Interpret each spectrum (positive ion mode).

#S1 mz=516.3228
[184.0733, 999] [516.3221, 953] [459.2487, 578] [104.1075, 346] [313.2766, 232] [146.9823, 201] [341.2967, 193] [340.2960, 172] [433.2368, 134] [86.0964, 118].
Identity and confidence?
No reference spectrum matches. No confident formula. Low-mass fragments fit 104.1075 C5H14NO+, 86.0964 C5H12N+. Often a marker: 104.1075 (choline); isomers are possible. Elutes at 444 s.

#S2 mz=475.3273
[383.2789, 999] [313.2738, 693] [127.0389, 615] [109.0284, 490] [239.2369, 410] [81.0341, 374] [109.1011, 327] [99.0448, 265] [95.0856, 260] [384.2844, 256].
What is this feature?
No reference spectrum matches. No confident formula. Losses from the precursor: C6H10O5 to 313.2738. Low-mass fragments fit 127.0389 C6H7O3+, 109.1011 C8H13+, 109.0284 C6H5O2+, 99.0448 C5H7O2+, 95.0856 C7H11+, 81.0341 C5H5O+. Elutes at 451 s.

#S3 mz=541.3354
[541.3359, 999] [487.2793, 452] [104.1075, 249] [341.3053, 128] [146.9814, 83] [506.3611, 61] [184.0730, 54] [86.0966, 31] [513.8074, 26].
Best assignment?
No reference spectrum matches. No confident formula. Low-mass fragments fit 104.1075 C5H14NO+, 86.0966 C5H12N+. Often a marker: 104.1075 (choline); isomers are possible. Elutes at 462 s.

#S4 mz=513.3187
[341.3058, 999] [C21H41O3+] [342.3098, 238] [155.0107, 158] [C3H8O5P+] [98.9847, 75] [H4O4P+] [173.0228, 71] [85.1018, 50] [C6H13+] [95.0854, 44] [C7H11+] [283.2594, 41].
Which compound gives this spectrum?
Probably LPG 18:0, C24H49O9P, as [M+H]+. Elutes at 478 s.

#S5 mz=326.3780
[326.3781, 999] [precursor] [186.2217, 189] [C12H28N+] [184.2075, 31] [C12H26N+].
Which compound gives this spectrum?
Likely Didecyl-dimethylammonium, CCCCCCCCCC[N+](C)(C)CCCCCCCCCC or a close isomer (C22H48N, [M]+). Likely class: Organonitrogen compounds. A better scan would help confirm this. Elutes at 483 s.
Possible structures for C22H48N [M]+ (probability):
- Didecyl-dimethylammonium, CCCCCCCCCC[N+](C)(C)CCCCCCCCCC, p=0.73
- dimethyl-bis(8-methylnonyl)azanium, CC(C)CCCCCCC[N+](C)(C)CCCCCCCC(C)C, p=0.03
- something else, p=0.24

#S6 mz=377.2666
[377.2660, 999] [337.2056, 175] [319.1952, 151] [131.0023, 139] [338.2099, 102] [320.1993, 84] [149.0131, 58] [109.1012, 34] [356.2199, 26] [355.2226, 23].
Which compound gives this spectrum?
Ion formula C21H38NaO4+; adduct and structure open. This ion alone may not settle the call. Elutes at 492 s.

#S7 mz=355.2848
[95.0859, 999] [C7H11+] [263.2360, 707] [109.1017, 654] [C8H13+] [81.0714, 502] [121.1013, 464] [C9H13+] [245.2274, 419] [C18H29+] [147.1163, 374] [133.1008, 355] [C10H13+] [135.1176, 317] [C10H15+] [107.0860, 312] [C8H11+].
Which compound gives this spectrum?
Likely formula C21H38O4 ([M+H]+, ion C21H39O4+). Elutes at 493 s.

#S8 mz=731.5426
[377.2664, 999] [C21H38NaO4+] [378.2696, 239] [374.2570, 125] [374.7594, 57].
Best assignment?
Ion formula C42H76NaO8+; adduct and structure open. A better scan would help confirm this. Elutes at 493 s.

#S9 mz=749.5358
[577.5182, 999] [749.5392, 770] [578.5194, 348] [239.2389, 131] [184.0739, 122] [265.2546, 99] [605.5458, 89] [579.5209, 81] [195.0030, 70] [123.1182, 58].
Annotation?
Ion formula probably C40H78O10P+. A better scan would help confirm this. Elutes at 552 s.

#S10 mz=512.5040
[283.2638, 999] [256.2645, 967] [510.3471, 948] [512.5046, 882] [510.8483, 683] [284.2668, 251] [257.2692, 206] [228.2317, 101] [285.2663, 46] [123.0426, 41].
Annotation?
Ion formula C32H66NO3+; adduct and structure open. A better scan would help confirm this. Elutes at 580 s.

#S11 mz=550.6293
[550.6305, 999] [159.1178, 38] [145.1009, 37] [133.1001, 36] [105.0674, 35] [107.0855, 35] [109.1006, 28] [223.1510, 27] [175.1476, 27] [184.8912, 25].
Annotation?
Ion formula C38H80N+; adduct and structure open. Elutes at 582 s.

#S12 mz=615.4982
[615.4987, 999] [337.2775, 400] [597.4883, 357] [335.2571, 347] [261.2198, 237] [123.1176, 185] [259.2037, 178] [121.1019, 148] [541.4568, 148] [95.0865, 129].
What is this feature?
Ion formula C39H67O5+; adduct and structure open. A better scan would help confirm this. Elutes at 594 s.

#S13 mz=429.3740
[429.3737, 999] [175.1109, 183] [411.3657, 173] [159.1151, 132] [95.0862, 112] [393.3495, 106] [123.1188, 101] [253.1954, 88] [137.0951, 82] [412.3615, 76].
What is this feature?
Ion formula probably C29H49O2+. Elutes at 598 s.

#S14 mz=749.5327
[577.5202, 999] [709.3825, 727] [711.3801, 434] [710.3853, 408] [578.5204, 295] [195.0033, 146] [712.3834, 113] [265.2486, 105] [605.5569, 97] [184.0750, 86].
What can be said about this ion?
Ion formula C40H78O10P+; adduct and structure open. A better scan would help confirm this. Some main peaks are unassigned, so the spectrum may be mixed. Elutes at 603 s.

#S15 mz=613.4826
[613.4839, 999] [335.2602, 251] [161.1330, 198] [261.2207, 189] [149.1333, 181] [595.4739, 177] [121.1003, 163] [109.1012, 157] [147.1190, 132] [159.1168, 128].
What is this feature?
Likely formula C39H64O5 ([M+H]+, ion C39H65O5+). Elutes at 609 s.

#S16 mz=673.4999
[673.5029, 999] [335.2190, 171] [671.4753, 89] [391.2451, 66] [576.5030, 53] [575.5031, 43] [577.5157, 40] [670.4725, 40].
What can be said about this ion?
Ion formula probably C39H70NaO7+. A better scan would help confirm this. Elutes at 612 s.

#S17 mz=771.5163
[195.0027, 999] [C3H9NaO6P+] [184.0730, 232] [C9H12O4+•] [771.5119, 194] [precursor] [628.5388, 145] [577.5201, 141] [627.5384, 113] [599.5042, 82] [629.5359, 59] [C37H73O7+] [767.5726, 52] [604.5360, 47].
Best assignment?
Ion formula probably C40H77NaO10P+. Elutes at 626 s.

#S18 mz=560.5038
[262.2533, 999] [C18H32N+] [280.2641, 214] [C18H34NO+] [263.2571, 177] [250.2535, 90] [C17H32N+] [281.2670, 59].
What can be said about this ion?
A weak lead: Cer 36:4;O2, C36H65NO3, [M+H]+. Elutes at 637 s.

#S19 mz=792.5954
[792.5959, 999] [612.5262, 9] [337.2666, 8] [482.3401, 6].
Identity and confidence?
Ion formula C44H83NNaO9+; adduct and structure open. This ion alone may not settle the call. Elutes at 658 s.

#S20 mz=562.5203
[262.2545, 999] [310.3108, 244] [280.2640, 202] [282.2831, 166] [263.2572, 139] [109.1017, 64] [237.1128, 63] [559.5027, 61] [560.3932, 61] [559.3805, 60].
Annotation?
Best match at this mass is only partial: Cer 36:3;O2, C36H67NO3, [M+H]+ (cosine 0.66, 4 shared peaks). Candidate ion formulas, none certain: C36H68NO3+ 0.73. The first would be C36H67NO3 as [M+H]+. If C36H68NO3+: assigned ions: 310.3108 C20H40NO+, 280.2640 C18H34NO+, 262.2545 C18H32N+, 109.1017 C8H13+. Elutes at 663 s.

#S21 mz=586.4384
[474.3132, 999] [C28H45NO3P+] [530.3765, 541] [C32H53NO3P+ loss of C4H8] [418.2506, 331] [C24H37NO3P+] [475.3169, 261] [531.3781, 238] [558.0140, 200] [586.4330, 153] [419.2512, 92] [362.1857, 83] [476.3190, 49].
Best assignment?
Likely formula C36H60NO3P ([M+H]+, ion C36H61NO3P+). A better scan would help confirm this. Elutes at 676 s.
Possible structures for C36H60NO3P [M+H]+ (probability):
- CCCCN(CCCC)P(=O)(Oc1ccc(C(C)(C)C)cc1C(C)(C)C)Oc1ccc(C(C)(C)C)cc1C(C)(C)C (in silico), p=0.09
- CC(C)(C)c1cc(C(C)(C)C)c(OP(N)(=O)Oc2c(C(C)(C)C)cc(C(C)(C)C)cc2C(C)(C)C)c(C(C)(C)C)c1 (in silico), p=0.03
- something else, p=0.88

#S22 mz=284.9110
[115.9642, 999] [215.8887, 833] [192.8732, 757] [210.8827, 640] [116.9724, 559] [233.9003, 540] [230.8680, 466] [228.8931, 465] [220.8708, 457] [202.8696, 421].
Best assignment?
Likely inorganic or metal-containing ion. Elutes at 682 s.

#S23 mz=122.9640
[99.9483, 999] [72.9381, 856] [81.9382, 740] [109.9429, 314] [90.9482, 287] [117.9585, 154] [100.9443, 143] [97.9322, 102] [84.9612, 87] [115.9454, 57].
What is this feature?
Likely inorganic or metal-containing ion. Elutes at 806 s.

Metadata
Source given for the study: food metagenome
Acquired on: maXis
Preparation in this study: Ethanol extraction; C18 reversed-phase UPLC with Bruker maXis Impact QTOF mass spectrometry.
Method: C18 RP-UPLC, Bruker maXis Impact QTOF
Extract: ethanol
Material: food
Study: ONR - Human Diet - QTOF
